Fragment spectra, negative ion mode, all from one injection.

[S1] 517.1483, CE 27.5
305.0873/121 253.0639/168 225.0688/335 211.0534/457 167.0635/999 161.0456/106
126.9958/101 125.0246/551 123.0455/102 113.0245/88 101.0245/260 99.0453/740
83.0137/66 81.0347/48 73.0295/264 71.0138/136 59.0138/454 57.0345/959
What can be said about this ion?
Peaks explained: 167.0635 C10H12Cl-, 57.0345 C3H5O-. Tentative composition C23H30ClO11-.

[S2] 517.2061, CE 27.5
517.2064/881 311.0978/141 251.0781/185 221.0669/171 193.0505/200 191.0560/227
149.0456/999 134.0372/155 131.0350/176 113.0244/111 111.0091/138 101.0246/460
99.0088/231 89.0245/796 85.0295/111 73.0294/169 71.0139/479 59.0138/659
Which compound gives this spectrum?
Low-mass fragments fit 111.0091 C5H3O3-, 101.0246 C4H5O3-, 99.0088 C4H3O3-, 89.0245 C3H5O3-, 85.0295 C4H5O2-, 73.0294 C3H5O2-, 71.0139 C3H3O2-, 59.0138 C2H3O2-. Often a marker: 89.0245 (lactate); isomers are possible. Ranked ion formulas (unconfirmed): C20H38O13P- (100% of fragment height); C27H33O10- (100% of fragment height).

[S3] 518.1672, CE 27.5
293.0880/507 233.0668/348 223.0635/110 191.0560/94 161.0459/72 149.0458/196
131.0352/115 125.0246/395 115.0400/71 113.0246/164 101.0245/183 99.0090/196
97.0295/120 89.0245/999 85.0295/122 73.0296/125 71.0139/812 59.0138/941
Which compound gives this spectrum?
Tentative composition C25H28NO11-.

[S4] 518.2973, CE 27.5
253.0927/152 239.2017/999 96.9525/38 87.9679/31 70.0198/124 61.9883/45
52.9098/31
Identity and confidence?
Ranked ion formulas (unconfirmed): C25H44NO10- (64% of fragment height). Assuming C25H44NO10-: assigned ions: 253.0927 C9H17O8-, 239.2017 C15H27O2-.

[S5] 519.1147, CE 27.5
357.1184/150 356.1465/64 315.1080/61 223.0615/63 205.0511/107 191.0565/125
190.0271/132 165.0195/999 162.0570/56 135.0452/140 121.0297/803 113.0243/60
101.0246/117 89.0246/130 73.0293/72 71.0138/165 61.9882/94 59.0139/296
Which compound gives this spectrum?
Tentative composition C24H23O13-.

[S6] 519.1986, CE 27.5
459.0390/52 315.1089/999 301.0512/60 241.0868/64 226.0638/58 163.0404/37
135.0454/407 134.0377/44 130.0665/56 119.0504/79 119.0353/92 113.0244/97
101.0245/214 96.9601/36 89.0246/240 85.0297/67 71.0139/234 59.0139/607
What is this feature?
Ranked ion formulas (unconfirmed): C25H31N2O10- (88% of fragment height). Top candidate: [M-H]- of C25H32N2O10. Assuming C25H31N2O10-: fragments: 315.1089 C14H19O8-, 59.0139 C2H3O2-.

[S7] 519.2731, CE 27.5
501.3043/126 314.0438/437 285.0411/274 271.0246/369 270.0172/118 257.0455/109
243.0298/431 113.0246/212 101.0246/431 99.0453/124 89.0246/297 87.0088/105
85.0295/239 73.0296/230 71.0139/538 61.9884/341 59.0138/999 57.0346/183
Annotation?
Low-mass fragments fit 113.0246 C5H5O3-, 101.0246 C4H5O3-, 89.0246 C3H5O3-, 85.0295 C4H5O2-, 73.0296 C3H5O2-, 71.0139 C3H3O2-, 59.0138 C2H3O2-, 57.0346 C3H5O-. Often a marker: 113.0246 (hexuronic acid or hexose fragment), 89.0246 (lactate); isomers are possible.

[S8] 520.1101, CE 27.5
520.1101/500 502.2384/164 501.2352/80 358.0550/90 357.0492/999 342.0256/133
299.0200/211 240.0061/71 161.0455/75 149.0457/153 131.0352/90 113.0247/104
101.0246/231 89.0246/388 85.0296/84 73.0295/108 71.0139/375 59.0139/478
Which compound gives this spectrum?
Assigned ions: 89.0246 C3H5O3-, 71.0139 C3H3O2-, 59.0139 C2H3O2-. Likely formula C23H23NO13 ([M-H]-, ion C23H22NO13-).

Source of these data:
Species named by the depositors: Aconitum carmichaelii
Mass spectrometer: Q Exactive
Data set: Reference metabolome of Aconitum carmichaelii, several tissues, redundant spectra removed
